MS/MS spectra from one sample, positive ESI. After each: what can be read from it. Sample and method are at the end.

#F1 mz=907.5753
m/z 123.0404, 43; 195.0968, 22; 197.0790, 28; 209.0756, 27; 209.1143, 29 C10H18NaO3+; 267.1223, 23 C14H19O5+; 269.1364, 28; 851.5102, 33 C44H76NaO14+ (loss of C4H8); 905.5593, 137; 907.5742, 999 precursor
Call: Likely formula C48H84O14 ([M+Na]+, ion C48H84NaO14+). Confidence 0.75. Retention 7.4 min.
Ranked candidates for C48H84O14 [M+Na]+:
- Alborixin, CCC1OC(C2(C)CC(C)C(O)(C3(C)CCC(C(O)C4(O)OC(CC5(O)OC(C(C)C(O)CC6OC(C(C)C(=O)O)C(C)CC6C)CCC5C)C(C)CC4C)O3)O2)CCC1(C)O 0.38
- CCC1OC(C2(C)CC(C)C(O)(C3(C)CCC(C(OC)C4(O)OC(CC5(O)OC(C(C)C(O)CC6CCC(C)C(C(C)C(=O)O)O6)CCC5C)C(C)CC4C)O3)O2)CCC1(C)O 0.19
- not listed 0.43

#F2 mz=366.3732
m/z 121.0617, 37; 123.0409, 68; 179.0686, 28; 181.0833, 35; 209.0803, 48; 237.1101, 68; 284.2946, 999 C18H38NO+ (loss of C6H10); 285.2980, 191; 307.1507, 27; 366.3734, 207 precursor
Call: [M+H]+ of C24H47NO; a weak lead is N-cyclohexyloctadecanamide, CCCCCCCCCCCCCCCCCC(=O)NC1CCCCC1 or something close to it. A better scan would help confirm this. Confidence 0.68. Retention 7.2 min.
Ranked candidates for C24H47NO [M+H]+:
- N-cyclohexyloctadecanamide, CCCCCCCCCCCCCCCCCC(=O)NC1CCCCC1 0.68
- not listed 0.32

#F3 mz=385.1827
m/z 121.0616, 313 C6H10NaO+; 123.0419, 477; 125.0205, 198 C4H6NaO3+; 137.0549, 247; 179.0674, 274 C8H12NaO3+; 181.0816, 333 C8H14NaO3+; 183.0607, 389; 197.0798, 259 C10H13O4+; 237.1105, 217; 255.1202, 999
Call: Best ion formula, uncertain: C17H30NaO8+. Confidence 0.60. Retention 7.6 min.

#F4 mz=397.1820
m/z 123.0407, 579; 137.0541, 291; 177.0861, 304; 179.0659, 269; 181.0840, 529 C8H14NaO3+; 193.0820, 325 C9H14NaO3+; 195.0969, 328; 209.0766, 999; 223.0941, 536; 267.1187, 397 C12H20NaO5+
Call: Likely formula C18H30O8 ([M+Na]+, ion C18H30NaO8+). A better scan would help confirm this. Confidence 0.84. Retention 7.6 min.

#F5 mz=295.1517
m/z 123.0409, 318; 163.0722, 168 C8H12NaO2+; 179.0673, 548 C8H12NaO3+; 207.0996, 206; 235.1283, 170 C12H20NaO3+ (loss of C2H4O2); 237.1099, 999; 238.1146, 131; 293.1389, 388; 293.1745, 189; 295.1550, 399
Call: Best ion formula, uncertain: C14H24NaO5+. Confidence 0.80. Retention 7.2 min.
Ranked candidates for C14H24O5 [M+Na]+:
- 1,2-bis[(4S)-2,2-dimethyl-1,3-dioxolan-4-yl]but-3-en-2-ol, C=CC(O)(CC1COC(C)(C)O1)C1COC(C)(C)O1 0.16
- not listed 0.84

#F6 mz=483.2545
m/z 123.0415, 999; 177.0879, 310 C9H14NaO2+; 181.0829, 511 C8H14NaO3+; 209.0784, 659; 223.0925, 389 C10H16NaO4+; 235.1301, 277 C12H20NaO3+; 237.1100, 620; 267.1212, 290; 277.1408, 396 C14H22NaO4+; 481.2442, 298
Call: Best ion formula, uncertain: C23H40NaO9+. A better scan would help confirm this. Confidence 0.63. Retention 7.2 min.

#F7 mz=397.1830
m/z 123.0406, 761; 193.0855, 289 C11H13O3+; 195.0984, 293 C9H16NaO3+; 207.0991, 482 C10H16NaO3+; 209.0792, 999; 223.0931, 416 C10H16NaO4+; 237.1093, 388; 267.1208, 545; 395.2045, 298; 397.1779, 327 precursor
Call: Likely formula C18H30O8 ([M+Na]+, ion C18H30NaO8+). A better scan would help confirm this. Confidence 0.79. Retention 7.0 min.

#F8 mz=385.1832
m/z 121.0624, 475 C6H10NaO+; 123.0418, 642; 137.0578, 414; 138.0630, 168; 179.0660, 258 C8H12NaO3+; 179.1043, 219 C9H16NaO2+; 181.0830, 255 C8H14NaO3+; 183.0635, 763; 237.1090, 170; 255.1210, 999
Call: Best ion formula, uncertain: C17H30NaO8+. Confidence 0.60. Retention 7.0 min.

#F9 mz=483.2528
m/z 123.0407, 999; 137.0562, 504; 181.0810, 814; 193.0803, 330; 195.0984, 559 C9H16NaO3+; 209.0771, 587; 223.0920, 581 C10H16NaO4+; 237.1107, 558; 267.1182, 388 C12H20NaO5+; 295.1508, 394 C14H24NaO5+
Call: Best ion formula, uncertain: C23H40NaO9+. A better scan would help confirm this. Confidence 0.68. Retention 7.6 min.

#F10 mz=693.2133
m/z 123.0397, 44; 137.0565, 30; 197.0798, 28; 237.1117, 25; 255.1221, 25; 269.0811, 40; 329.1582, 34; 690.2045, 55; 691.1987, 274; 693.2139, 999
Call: Tentative formulas, best first: C31H37N2O16+ (score 0.12, explains 82%). Retention 7.2 min.

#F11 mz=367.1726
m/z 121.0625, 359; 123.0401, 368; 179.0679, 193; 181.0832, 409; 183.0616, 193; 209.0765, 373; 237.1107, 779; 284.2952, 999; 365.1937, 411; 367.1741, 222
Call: Best ion formula, uncertain: C19H27O7+. A better scan would help confirm this. Some main peaks are unassigned, so the spectrum may be mixed. Retention 7.3 min.

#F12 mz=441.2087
m/z 121.0605, 417; 123.0404, 999; 181.0824, 619 C8H14NaO3+; 183.0608, 442; 193.0836, 413 C9H14NaO3+; 209.0768, 379; 237.1083, 527; 255.1179, 370 C11H20NaO5+; 311.1464, 394; 439.2320, 398
Call: Likely formula C20H34O9 ([M+Na]+, ion C20H34NaO9+). A better scan would help confirm this. Confidence 0.81. Retention 7.6 min.

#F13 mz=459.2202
m/z 121.0617, 198 C6H10NaO+; 123.0413, 383; 137.0575, 257; 181.0843, 324; 197.0777, 198 C8H14NaO4+; 253.1065, 160; 255.1196, 347 C11H20NaO5+; 269.1373, 270; 329.1561, 210; 457.3481, 999
Call: Best ion formula, uncertain: C20H36NaO10+. Another ion of the same compound would help confirm this. Confidence 0.71. Retention 7.4 min.

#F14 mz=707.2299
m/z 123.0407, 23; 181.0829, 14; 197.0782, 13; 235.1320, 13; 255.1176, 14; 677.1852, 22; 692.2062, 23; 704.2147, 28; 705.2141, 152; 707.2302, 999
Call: Not annotated. Retention 7.2 min.

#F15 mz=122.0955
m/z 77.0379, 39 C6H5+ (loss of C2H7N); 79.0532, 118 C6H7+ (loss of C2H5N); 81.0716, 64; 95.0484, 34; 106.0451, 29; 106.0648, 182 C7H8N+ (loss of CH4); 107.0727, 211; 108.0741, 33; 120.0787, 110; 122.0958, 999 precursor
Call: Best ion formula, uncertain: C8H12N+. A better scan would help confirm this. Confidence 0.74. Retention 7.4 min.

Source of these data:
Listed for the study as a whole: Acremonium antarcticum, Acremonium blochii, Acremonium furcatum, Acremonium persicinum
Mass spectrometer: impact HD
Preparation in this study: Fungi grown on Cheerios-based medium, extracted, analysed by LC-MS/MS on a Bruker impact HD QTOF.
Medium: Cheerios-based medium
Method: LC-MS/MS, Bruker impact HD
Dataset: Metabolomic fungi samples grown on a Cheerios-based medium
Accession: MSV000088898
